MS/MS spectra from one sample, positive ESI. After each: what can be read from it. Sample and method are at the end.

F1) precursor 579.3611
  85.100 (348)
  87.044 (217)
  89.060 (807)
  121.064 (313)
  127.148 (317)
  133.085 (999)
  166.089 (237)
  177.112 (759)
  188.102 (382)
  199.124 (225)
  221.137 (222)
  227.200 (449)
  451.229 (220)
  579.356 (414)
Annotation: By mass alone: 127.148 C9H19+, 89.060 C4H9O2+, 87.044 C4H7O2+, 85.100 C6H13+. Commonly read as 89.060 (polyethylene glycol unit), though other structures fit. Formula: undetermined. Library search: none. RT = 368 s

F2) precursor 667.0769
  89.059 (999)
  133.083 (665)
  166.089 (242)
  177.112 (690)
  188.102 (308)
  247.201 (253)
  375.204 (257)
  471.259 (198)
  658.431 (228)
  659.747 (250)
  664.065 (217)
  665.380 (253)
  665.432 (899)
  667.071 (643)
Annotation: By mass alone: 89.059 C4H9O2+. Commonly read as 89.059 (polyethylene glycol unit), though other structures fit. Formula: undetermined. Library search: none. RT = 365 s

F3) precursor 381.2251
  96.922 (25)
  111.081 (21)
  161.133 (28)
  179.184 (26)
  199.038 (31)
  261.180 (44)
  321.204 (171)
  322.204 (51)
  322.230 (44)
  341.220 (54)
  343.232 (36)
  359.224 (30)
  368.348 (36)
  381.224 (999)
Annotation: Best ion formula, uncertain: C19H34NaO6+. This scan alone may not settle the call. RT = 362 s

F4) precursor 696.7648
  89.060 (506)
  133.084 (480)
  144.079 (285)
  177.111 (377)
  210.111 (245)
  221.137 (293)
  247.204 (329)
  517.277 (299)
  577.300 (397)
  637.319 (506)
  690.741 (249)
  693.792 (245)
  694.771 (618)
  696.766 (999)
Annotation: By mass alone: 89.060 C4H9O2+. Commonly read as 89.060 (polyethylene glycol unit), though other structures fit. Formula: undetermined. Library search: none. RT = 366 s

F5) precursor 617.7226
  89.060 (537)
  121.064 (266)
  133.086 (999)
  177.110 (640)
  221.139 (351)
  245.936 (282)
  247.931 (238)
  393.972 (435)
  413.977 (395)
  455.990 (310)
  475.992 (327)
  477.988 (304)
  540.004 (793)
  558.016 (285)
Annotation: By mass alone: 89.060 C4H9O2+. Commonly read as 89.060 (polyethylene glycol unit), though other structures fit. Formula: undetermined. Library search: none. RT = 368 s

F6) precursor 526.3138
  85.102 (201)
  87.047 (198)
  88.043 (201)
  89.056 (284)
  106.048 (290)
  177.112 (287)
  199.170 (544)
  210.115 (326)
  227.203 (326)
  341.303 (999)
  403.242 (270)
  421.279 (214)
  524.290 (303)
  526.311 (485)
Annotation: Likely the lipid LPS 18:0 (C24H48NO9P, [M+H]+). RT = 365 s.
Peak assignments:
  85.102 C6H13+
  199.170 C12H23O2+
  341.303 C21H41O3+
  403.242 C17H40O8P+
  526.311 C24H49NO9P+ (precursor)

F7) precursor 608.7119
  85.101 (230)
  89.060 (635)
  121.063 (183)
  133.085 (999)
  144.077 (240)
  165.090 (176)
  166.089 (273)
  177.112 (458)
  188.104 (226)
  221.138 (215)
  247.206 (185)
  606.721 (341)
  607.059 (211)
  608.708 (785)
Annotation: By mass alone: 89.060 C4H9O2+, 85.101 C6H13+. Commonly read as 89.060 (polyethylene glycol unit), though other structures fit. Formula: undetermined. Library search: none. RT = 367 s

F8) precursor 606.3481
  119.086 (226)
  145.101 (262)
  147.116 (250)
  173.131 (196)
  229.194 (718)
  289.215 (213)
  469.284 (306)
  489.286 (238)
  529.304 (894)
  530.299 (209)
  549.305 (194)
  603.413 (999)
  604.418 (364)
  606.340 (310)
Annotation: Best ion formula, uncertain: C29H52NO12+. This scan alone may not settle the call. RT = 356 s

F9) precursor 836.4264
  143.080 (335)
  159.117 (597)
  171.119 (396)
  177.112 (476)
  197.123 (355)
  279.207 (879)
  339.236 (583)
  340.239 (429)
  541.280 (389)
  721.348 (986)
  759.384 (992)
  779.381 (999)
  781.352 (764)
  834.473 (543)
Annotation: Best ion formula, uncertain: C39H66NO18+. This scan alone may not settle the call. RT = 359 s

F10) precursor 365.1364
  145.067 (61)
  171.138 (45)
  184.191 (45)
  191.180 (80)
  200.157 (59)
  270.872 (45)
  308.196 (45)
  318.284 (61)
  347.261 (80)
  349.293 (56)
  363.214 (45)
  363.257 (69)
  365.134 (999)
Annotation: Best ion formula, uncertain: C20H22NaO5+. This scan alone may not settle the call. RT = 361 s

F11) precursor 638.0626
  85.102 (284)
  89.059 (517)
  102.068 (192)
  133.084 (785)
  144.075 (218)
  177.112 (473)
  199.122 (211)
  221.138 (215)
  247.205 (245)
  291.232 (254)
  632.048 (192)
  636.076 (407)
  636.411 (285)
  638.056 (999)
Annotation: By mass alone: 89.059 C4H9O2+. Commonly read as 89.059 (polyethylene glycol unit), though other structures fit. Formula: undetermined. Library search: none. RT = 366 s

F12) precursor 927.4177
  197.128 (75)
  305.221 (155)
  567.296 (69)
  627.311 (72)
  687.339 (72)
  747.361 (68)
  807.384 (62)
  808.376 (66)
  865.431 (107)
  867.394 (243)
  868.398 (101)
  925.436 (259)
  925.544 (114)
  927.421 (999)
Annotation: Best ion formula, uncertain: C43H68NaO20+. This scan alone may not settle the call. RT = 364 s

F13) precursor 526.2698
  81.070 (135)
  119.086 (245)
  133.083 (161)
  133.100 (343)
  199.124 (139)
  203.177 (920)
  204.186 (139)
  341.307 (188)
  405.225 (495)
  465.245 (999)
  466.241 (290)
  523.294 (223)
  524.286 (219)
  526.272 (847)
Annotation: By mass alone: 133.100 C10H13+, 119.086 C9H11+, 81.070 C6H9+. Formula: undetermined. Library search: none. RT = 361 s

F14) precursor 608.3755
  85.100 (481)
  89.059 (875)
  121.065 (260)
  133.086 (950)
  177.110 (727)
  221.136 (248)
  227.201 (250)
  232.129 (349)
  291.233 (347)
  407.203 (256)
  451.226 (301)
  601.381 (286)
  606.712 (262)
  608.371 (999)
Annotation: By mass alone: 121.065 C8H9O+, 89.059 C4H9O2+, 85.100 C6H13+. Commonly read as 89.059 (polyethylene glycol unit), though other structures fit. Formula: undetermined. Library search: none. RT = 368 s

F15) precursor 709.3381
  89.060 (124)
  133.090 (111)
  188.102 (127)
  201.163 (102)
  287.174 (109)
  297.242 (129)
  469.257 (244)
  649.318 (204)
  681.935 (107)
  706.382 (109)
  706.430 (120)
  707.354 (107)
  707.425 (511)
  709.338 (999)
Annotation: Best ion formula, uncertain: C34H54NaO14+. This scan alone may not settle the call. RT = 359 s

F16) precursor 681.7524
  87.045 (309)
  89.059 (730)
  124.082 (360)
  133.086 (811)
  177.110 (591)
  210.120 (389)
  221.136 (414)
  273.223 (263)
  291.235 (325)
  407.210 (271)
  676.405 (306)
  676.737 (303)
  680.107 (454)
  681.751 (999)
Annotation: By mass alone: 89.059 C4H9O2+, 87.045 C4H7O2+. Commonly read as 89.059 (polyethylene glycol unit), though other structures fit. Formula: undetermined. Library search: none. RT = 366 s

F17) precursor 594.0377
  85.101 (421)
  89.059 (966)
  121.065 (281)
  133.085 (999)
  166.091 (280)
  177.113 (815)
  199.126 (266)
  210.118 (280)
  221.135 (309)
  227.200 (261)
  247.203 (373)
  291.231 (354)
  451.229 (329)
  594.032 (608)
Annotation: By mass alone: 89.059 C4H9O2+, 85.101 C6H13+. Commonly read as 89.059 (polyethylene glycol unit), though other structures fit. Formula: undetermined. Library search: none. RT = 367 s

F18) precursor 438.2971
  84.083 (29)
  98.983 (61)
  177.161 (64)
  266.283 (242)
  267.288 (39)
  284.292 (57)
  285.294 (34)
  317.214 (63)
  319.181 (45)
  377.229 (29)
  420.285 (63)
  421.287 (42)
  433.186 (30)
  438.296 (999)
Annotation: A weak lead: LPE O-16:1, C21H44NO6P, [M+H]+. RT = 357 s

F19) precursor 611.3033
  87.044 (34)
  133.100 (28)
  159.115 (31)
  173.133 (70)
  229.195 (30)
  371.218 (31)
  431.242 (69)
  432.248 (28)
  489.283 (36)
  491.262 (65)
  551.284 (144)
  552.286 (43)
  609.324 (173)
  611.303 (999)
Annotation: Best ion formula, uncertain: C29H48NaO12+. This scan alone may not settle the call. RT = 357 s.
Peak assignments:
  87.044 C4H7O2+
  173.133 C13H17+
  229.195 C17H25+
  371.218 C21H32NaO4+
  431.242 C23H36NaO6+
  611.303 C29H48NaO12+ (precursor)

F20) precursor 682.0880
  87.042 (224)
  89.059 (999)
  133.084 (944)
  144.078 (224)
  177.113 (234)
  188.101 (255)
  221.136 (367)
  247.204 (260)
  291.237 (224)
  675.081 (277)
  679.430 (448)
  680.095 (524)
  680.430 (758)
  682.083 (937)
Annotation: By mass alone: 89.059 C4H9O2+. Commonly read as 89.059 (polyethylene glycol unit), though other structures fit. Formula: undetermined. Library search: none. RT = 367 s

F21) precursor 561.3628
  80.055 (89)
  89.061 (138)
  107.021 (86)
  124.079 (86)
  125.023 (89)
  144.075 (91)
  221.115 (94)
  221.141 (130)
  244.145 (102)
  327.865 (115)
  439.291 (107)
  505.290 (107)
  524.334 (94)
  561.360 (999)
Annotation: Best ion formula, uncertain: C27H54NaO10+. This ion alone may not settle the call. RT = 356 s

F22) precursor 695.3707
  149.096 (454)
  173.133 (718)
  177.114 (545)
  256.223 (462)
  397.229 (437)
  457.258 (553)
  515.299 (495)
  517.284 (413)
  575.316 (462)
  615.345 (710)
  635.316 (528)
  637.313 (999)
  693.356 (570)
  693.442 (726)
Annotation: By mass alone: 173.133 C13H17+. Formula: undetermined. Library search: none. RT = 360 s

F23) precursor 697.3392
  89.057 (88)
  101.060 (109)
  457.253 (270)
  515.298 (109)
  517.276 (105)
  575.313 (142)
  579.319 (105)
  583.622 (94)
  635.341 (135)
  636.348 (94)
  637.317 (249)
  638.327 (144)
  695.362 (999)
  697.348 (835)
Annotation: Neutral losses: C2H4O2 to 637.317, C6H12O6 to 517.276. By mass alone: 101.060 C5H9O2+. Formula: undetermined. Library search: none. RT = 357 s

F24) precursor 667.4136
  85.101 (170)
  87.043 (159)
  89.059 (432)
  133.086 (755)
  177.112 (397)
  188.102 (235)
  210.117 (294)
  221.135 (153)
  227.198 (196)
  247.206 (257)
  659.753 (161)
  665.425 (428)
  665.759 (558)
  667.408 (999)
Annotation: By mass alone: 89.059 C4H9O2+, 87.043 C4H7O2+, 85.101 C6H13+. Commonly read as 89.059 (polyethylene glycol unit), though other structures fit. Formula: undetermined. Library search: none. RT = 365 s

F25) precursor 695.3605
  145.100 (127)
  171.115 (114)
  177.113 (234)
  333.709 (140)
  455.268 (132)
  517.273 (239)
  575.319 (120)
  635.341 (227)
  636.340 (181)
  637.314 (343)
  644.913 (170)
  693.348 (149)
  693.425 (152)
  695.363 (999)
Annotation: Composition C36H55O13+; not identified further. This scan alone may not settle the call. RT = 358 s

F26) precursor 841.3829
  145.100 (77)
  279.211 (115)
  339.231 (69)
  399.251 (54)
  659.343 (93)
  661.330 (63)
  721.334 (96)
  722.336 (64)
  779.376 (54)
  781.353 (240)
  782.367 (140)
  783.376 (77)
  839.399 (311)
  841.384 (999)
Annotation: Best ion formula, uncertain: C39H62NaO18+. This ion alone may not settle the call. RT = 358 s.
Peak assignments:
  145.100 C11H13+
  279.211 C21H27+
  841.384 C39H62NaO18+ (precursor)

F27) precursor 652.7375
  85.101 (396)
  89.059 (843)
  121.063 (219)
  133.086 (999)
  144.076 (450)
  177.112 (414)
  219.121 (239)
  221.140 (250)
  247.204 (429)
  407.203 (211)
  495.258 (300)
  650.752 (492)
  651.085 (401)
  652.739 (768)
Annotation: By mass alone: 144.076 C5H10N3O2+, 89.059 C4H9O2+, 85.101 C6H13+. Commonly read as 89.059 (polyethylene glycol unit), though other structures fit. Formula: undetermined. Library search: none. RT = 368 s

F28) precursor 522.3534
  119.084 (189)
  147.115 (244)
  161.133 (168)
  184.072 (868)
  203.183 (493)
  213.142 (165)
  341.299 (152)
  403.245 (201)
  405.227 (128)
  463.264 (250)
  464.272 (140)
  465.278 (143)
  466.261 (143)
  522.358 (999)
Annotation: Composition C26H53NO7P+; not identified further. This scan alone may not settle the call. RT = 359 s

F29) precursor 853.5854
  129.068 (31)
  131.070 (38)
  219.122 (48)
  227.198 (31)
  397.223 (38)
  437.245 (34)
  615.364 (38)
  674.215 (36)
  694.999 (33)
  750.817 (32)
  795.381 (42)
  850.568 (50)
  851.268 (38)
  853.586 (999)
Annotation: Best ion formula, uncertain: C42H86NaO15+. This ion alone may not settle the call. RT = 364 s

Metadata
Species: Homo sapiens
Acquired on: maXis impact HD
Preparation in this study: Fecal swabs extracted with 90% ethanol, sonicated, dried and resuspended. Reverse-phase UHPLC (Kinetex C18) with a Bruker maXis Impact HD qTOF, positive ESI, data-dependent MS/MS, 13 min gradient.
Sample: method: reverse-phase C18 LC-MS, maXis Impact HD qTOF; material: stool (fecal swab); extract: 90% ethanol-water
Study: American Gut Phase 1 - Metabolomics
